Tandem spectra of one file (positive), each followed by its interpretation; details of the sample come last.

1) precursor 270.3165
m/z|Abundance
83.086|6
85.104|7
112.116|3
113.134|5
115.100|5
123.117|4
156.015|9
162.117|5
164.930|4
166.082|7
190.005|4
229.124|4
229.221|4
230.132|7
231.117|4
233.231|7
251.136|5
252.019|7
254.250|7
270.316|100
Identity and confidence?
Ion formula C18H40N+; adduct and structure open. This scan alone may not settle the call. It comes off at 6.6 min.

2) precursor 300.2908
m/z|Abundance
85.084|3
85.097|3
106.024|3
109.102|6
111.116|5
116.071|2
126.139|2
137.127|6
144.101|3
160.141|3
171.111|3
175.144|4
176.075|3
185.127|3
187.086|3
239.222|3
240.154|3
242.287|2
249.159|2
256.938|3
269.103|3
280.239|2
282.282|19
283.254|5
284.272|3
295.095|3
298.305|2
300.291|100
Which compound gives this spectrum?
Ion formula C18H38NO2+; adduct and structure open. It comes off at 6.6 min.

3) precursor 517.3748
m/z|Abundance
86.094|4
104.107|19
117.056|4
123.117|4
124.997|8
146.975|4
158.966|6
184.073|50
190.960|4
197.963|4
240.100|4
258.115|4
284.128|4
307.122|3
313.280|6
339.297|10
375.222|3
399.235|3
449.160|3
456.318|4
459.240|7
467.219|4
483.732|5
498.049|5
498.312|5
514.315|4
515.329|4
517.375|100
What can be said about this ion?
Fragments with one fitting formula: 123.117 C9H15+, 104.107 C5H14NO+. Often a marker: 104.107 (choline); isomers are possible. No formula scored well. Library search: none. It comes off at 6.4 min.

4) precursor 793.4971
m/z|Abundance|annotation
87.048|10|
173.130|8|
199.141|9|
201.168|14|
221.154|14|C14H21O2+
227.136|8|
229.158|10|
231.139|10|C15H19O2+
259.014|11|
265.004|9|
293.166|9|
337.252|14|
353.263|14|
353.939|8|
355.263|100|
449.202|9|
471.691|9|
477.160|10|
484.245|8|
503.073|11|
556.182|14|
609.476|9|
644.005|9|
709.548|9|
750.493|8|
763.561|12|
790.514|9|
791.361|14|
Best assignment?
Ion formula probably C42H75NaO10P+. This ion alone may not settle the call. It comes off at 6.5 min.

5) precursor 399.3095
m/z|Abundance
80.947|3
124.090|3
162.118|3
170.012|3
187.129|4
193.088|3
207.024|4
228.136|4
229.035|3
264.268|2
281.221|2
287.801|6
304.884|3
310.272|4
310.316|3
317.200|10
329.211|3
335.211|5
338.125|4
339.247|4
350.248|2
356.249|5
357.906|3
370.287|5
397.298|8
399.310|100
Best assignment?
Ion formula C21H44NaO5+; adduct and structure open. This ion alone may not settle the call. It comes off at 6.6 min.

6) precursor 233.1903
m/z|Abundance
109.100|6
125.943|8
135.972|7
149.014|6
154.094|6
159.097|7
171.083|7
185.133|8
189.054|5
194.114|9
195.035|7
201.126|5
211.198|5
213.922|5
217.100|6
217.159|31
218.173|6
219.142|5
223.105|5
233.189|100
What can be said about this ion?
Ion formula probably C16H25O+. It comes off at 6.3 min.

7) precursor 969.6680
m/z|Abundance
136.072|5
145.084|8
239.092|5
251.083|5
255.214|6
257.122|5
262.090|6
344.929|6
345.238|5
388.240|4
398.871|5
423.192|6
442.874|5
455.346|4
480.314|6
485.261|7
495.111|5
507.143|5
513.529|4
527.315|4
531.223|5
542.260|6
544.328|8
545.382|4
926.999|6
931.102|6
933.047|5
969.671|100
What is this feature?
Ion formula C48H98NaO17+; adduct and structure open. This ion alone may not settle the call. It comes off at 6.4 min.

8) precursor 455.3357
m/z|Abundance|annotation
98.032|2|
115.037|10|C3H8NaO3+
142.031|2|
151.092|4|
152.154|2|
182.156|2|
198.050|5|
224.143|2|
239.767|3|
281.227|2|
282.293|2|
309.121|3|
313.272|37|C19H37O3+
314.280|9|
315.283|2|
316.123|3|
325.674|2|
333.156|3|
363.281|3|
370.109|3|
420.917|2|
422.005|2|
436.282|9|
437.278|4|
448.436|3|
452.339|2|
453.289|4|
455.336|100|C24H48NaO6+ (precursor)
What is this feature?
Ion formula probably C24H48NaO6+. This scan alone may not settle the call. It comes off at 6.4 min.

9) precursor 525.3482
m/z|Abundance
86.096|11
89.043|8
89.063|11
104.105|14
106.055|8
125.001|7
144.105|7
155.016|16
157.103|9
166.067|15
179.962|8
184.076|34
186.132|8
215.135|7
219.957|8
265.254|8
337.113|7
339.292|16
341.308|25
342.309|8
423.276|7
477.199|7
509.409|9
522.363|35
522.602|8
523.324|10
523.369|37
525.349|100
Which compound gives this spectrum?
Fragments with one fitting formula: 86.096 C5H12N+. Often a marker: 86.096 (leucine or isoleucine immonium); isomers are possible. No formula scored well. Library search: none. It comes off at 6.6 min.

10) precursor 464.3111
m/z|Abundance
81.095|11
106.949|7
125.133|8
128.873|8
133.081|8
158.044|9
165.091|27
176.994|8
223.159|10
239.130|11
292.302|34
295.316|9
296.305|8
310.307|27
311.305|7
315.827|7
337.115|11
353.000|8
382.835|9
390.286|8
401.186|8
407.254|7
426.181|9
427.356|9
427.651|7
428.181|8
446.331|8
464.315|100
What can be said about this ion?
Ion formula C23H47NO6P+; adduct and structure open. This scan alone may not settle the call. It comes off at 6.5 min.

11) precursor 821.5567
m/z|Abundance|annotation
85.030|2|
135.117|2|C10H15+
157.030|2|
184.073|2|
190.047|2|
191.140|2|C11H20NaO+
213.086|2|
232.940|2|
291.195|2|
355.266|3|C24H35O2+
356.253|3|
363.139|2|
384.029|2|
395.082|2|
413.274|4|C19H41O9+
414.275|6|
414.906|2|
431.283|18|C26H39O5+
432.280|7|
449.292|3|C26H41O6+
499.246|2|
509.178|2|
528.860|2|
558.979|2|
663.004|2|
765.368|2|
775.343|2|
821.558|100|C48H78NaO9+ (precursor)
Which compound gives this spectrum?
Ion formula probably C48H78NaO9+. This scan alone may not settle the call. It comes off at 6.6 min.
Candidates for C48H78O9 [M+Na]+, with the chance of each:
CC(CCC(=O)OC1CCC2(C)C(C1)CC(O)C1C2CC(O)C2(C)C(C(C)CCC(=O)O)CCC12)C1CCC2C3C(O)CC4CC(O)CCC4(C)C3CC(O)C12C (14%)
not listed (86%)

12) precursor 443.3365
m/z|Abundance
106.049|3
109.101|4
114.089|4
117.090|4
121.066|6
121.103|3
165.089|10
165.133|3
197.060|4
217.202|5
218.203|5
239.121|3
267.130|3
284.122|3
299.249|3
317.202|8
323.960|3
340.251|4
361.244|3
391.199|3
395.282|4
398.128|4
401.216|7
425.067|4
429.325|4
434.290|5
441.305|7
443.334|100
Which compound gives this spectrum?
Ion formula probably C23H48NaO6+. This ion alone may not settle the call. It comes off at 6.6 min.

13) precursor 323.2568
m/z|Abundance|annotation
85.101|1|C6H13+
93.070|1|C7H9+
95.086|1|C7H11+
97.065|1|C6H9O+
97.101|1|C7H13+
109.101|1|C8H13+
111.121|1|
113.134|1|
115.075|1|C6H11O2+
121.102|2|C9H13+
125.097|1|C8H13O+
135.118|1|
143.107|1|C8H15O2+
149.133|1|C11H17+
153.126|2|C8H18NaO+
157.121|1|
167.141|2|C9H20NaO+
181.158|1|C12H21O+
185.149|2|
205.198|1|
213.180|1|
241.219|1|
247.242|3|
265.254|10|C18H33O+
266.259|2|
283.265|14|C18H35O2+
284.272|2|
323.257|100|C18H36NaO3+ (precursor)
Which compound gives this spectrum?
Ion formula probably C18H36NaO3+. It comes off at 6.3 min.

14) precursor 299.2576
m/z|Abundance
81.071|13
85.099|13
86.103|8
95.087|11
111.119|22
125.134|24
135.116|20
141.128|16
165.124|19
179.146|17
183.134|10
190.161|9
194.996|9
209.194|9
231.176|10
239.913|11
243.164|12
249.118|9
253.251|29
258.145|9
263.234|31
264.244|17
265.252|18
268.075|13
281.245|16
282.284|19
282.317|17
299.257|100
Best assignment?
Ion formula C18H35O3+; adduct and structure open. It comes off at 6.5 min.

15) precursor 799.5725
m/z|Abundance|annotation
161.134|6|
213.164|7|C16H21+
241.201|4|
245.153|4|C16H21O2+
254.207|5|
319.244|4|C24H31+
337.248|8|
353.252|5|C17H37O7+
355.264|100|C24H35O2+
356.268|25|
357.272|6|
373.274|16|C24H37O3+
374.280|7|
727.532|15|C48H71O5+
728.536|5|
745.548|19|
746.547|13|
747.559|4|
748.545|5|
763.549|16|C48H75O7+
764.551|13|
781.563|16|C48H77O8+
782.570|9|
Annotation?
Ion C48H79O9+, likely [M+H]+ of C48H78O9; structure open. It comes off at 6.6 min.
Candidates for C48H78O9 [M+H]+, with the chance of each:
CC(CCC(=O)OC1CCC2(C)C(C1)CC(O)C1C2CC(O)C2(C)C(C(C)CCC(=O)O)CCC12)C1CCC2C3C(O)CC4CC(O)CCC4(C)C3CC(O)C12C (48%)
CC(CCC(=O)OC(=O)CCC(C)C1CCC2C3C(O)CC4CC(O)CCC4(C)C3CC(O)C12C)C1CCC2C3C(O)CC4CC(O)CCC4(C)C3CC(O)C12C (7%)
not listed (45%)

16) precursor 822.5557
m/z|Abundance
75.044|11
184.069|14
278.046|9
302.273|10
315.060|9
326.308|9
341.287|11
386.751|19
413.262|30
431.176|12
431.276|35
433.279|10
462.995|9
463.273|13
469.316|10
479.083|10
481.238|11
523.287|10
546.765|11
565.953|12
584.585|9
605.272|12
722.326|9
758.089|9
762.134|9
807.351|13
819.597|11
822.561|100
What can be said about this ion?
Ion formula probably C48H78NaO9+. The selected precursor is its M+1 isotope peak. It comes off at 6.6 min.

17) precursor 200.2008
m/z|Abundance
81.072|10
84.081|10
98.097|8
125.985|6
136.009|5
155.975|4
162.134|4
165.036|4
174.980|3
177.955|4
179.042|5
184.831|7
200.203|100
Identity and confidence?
Ion formula probably C12H26NO+. It comes off at 6.4 min.

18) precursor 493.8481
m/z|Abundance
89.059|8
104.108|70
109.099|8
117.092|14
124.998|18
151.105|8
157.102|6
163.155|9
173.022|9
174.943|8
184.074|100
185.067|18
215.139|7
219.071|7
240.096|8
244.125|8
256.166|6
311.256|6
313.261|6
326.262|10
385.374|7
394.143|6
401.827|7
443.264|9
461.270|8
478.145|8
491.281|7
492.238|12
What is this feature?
Fragments with one fitting formula: 163.155 C6H19N4O+, 157.102 C12H13+, 104.108 C5H14NO+, 89.059 C4H9O2+. Often a marker: 104.108 (choline); isomers are possible. No formula scored well. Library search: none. It comes off at 6.4 min.

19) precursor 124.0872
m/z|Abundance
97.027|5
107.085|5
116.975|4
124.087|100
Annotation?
Ion formula probably C6H10N3+. It comes off at 6.4 min.

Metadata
Organism: Homo sapiens
Instrument: impact
Material: feces
Time: day 12
Method: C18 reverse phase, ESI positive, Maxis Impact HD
Extract: ethanol-water (9:1)
Clinical group: healthy
Study: Malawi Legume Study
Keywords: Stool, metabolomics
MassIVE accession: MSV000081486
